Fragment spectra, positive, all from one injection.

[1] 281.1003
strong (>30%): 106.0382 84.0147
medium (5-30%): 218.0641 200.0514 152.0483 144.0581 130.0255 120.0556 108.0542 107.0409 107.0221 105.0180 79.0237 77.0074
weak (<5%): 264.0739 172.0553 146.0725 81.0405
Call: By mass alone: 120.0556 C6H6N3+, 105.0180 C3H5O4+. RT = 59 s

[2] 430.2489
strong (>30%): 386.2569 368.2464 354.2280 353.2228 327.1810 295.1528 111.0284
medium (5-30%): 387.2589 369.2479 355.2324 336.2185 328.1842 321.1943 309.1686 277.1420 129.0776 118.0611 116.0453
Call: Precursor loses CO2 to 386.2569. RT = 71 s

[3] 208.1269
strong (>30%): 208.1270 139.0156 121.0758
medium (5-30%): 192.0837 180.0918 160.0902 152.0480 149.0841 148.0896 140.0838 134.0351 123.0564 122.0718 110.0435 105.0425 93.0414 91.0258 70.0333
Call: Unassigned. RT = 84 s

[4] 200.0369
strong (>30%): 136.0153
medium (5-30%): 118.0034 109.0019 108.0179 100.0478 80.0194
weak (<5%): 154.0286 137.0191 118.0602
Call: Candidate ion formulas, none certain: C8H10NO3S+ (score 0.23, explains 27%). RT = 57 s

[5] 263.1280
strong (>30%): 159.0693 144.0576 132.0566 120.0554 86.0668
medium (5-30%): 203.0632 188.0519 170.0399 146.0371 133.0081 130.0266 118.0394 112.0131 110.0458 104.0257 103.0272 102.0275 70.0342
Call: By mass alone: 120.0554 C6H6N3+, 118.0394 C6H4N3+. RT = 62 s

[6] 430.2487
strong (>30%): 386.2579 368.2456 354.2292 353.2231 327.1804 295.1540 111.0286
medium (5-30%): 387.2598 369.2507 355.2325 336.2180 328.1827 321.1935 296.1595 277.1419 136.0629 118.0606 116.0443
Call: Precursor loses CO2 to 386.2579. RT = 72 s

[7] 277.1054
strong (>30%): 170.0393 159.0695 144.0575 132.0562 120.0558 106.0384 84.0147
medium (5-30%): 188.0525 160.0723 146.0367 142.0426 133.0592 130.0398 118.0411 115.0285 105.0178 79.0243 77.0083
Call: By mass alone: 130.0398 C7H4N3+, 105.0178 C3H5O4+. RT = 71 s

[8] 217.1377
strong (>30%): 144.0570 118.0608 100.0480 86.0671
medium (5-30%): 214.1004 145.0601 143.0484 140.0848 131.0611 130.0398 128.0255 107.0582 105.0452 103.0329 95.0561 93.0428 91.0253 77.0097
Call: Unassigned. RT = 78 s

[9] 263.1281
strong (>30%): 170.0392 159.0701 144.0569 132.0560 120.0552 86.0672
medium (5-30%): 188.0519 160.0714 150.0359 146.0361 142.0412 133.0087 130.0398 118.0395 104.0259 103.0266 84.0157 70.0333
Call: Tentative composition C15H19O4+. This spectrum alone may not be enough to confirm it. Much of the strong signal is not assigned to this ion. RT = 67 s

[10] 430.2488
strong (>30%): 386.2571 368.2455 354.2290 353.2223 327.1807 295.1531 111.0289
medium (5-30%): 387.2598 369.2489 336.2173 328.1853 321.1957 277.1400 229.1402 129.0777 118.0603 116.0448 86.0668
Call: Precursor loses CO2 to 386.2571. RT = 68 s

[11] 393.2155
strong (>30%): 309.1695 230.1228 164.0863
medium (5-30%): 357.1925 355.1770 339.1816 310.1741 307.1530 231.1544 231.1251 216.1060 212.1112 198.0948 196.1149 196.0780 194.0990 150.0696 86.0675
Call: Precursor loses 2 H2O to 357.1925, 3 H2O to 339.1816. RT = 54 s

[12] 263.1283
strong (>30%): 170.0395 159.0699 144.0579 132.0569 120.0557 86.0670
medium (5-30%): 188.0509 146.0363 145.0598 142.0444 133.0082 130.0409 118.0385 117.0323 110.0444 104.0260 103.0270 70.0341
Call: Tentative composition C15H19O4+. This spectrum alone may not be enough to confirm it. Much of the strong signal is not assigned to this ion. RT = 71 s

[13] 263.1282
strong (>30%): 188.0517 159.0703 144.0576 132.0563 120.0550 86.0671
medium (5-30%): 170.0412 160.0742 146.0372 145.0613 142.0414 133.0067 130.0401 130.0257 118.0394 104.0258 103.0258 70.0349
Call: By mass alone: 118.0394 C6H4N3+. RT = 69 s

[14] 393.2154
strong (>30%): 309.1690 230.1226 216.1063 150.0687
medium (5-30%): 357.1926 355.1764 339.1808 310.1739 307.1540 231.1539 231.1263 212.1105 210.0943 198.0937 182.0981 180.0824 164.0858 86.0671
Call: Precursor loses 2 H2O to 357.1926. RT = 87 s

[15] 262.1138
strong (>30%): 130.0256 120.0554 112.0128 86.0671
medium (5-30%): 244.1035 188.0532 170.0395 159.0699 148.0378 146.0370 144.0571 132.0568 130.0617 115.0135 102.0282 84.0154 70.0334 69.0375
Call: Precursor loses H2O to 244.1035. By mass alone: 120.0554 C6H6N3+. RT = 58 s

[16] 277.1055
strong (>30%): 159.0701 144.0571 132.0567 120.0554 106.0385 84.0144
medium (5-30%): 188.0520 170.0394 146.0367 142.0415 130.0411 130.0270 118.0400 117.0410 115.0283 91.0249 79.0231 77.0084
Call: By mass alone: 120.0554 C6H6N3+. RT = 68 s

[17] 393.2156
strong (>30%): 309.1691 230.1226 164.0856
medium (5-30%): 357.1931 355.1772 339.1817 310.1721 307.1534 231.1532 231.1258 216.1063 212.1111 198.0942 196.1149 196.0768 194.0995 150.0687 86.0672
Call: Precursor loses 2 H2O to 357.1931, 3 H2O to 339.1817. RT = 50 s

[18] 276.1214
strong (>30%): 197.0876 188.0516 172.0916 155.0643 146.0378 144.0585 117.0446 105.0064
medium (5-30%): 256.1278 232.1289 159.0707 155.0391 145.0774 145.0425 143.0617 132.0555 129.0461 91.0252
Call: By mass alone: 132.0555 C7H6N3+, 117.0446 C7H5N2+. RT = 84 s

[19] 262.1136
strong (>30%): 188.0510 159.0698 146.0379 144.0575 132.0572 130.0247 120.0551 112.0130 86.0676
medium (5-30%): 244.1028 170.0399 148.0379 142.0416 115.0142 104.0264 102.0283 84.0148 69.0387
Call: Precursor loses H2O to 244.1028. RT = 60 s

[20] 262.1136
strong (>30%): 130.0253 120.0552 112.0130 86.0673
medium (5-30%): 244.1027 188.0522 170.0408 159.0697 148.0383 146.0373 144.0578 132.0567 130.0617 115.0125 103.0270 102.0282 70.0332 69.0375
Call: Precursor loses H2O to 244.1027. By mass alone: 120.0552 C6H6N3+. RT = 56 s

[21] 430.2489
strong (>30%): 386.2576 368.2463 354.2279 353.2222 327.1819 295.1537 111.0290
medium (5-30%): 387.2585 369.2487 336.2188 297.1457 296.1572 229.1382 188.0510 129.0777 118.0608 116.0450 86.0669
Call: Precursor loses CO2 to 386.2576. RT = 55 s

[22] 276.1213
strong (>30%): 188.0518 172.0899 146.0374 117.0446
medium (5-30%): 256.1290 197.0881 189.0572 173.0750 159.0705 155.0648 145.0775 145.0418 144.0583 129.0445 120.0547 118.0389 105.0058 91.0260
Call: By mass alone: 129.0445 C8H5N2+, 117.0446 C7H5N2+. RT = 82 s

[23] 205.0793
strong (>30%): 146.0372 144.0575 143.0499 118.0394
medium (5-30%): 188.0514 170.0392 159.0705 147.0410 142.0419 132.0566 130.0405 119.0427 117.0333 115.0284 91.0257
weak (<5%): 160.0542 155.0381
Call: Precursor loses NH3 to 188.0514. RT = 50 s

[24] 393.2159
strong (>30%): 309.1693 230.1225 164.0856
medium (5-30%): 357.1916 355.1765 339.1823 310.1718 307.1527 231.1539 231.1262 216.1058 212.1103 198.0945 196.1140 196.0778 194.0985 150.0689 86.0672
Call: Precursor loses 3 H2O to 339.1823. RT = 53 s

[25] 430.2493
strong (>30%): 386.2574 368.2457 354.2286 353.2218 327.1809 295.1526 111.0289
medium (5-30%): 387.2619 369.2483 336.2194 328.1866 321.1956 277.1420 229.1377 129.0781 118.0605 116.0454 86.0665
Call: Precursor loses CO2 to 386.2574. RT = 54 s

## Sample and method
Organism listed for the study: Several mushrooms species
Mass spectrometer: impact HD
Material: mushroom fruiting body tissue
Setting: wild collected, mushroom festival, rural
Extract: methanol
Data set: Mount Pisgah Mushrooms 2019 Samples
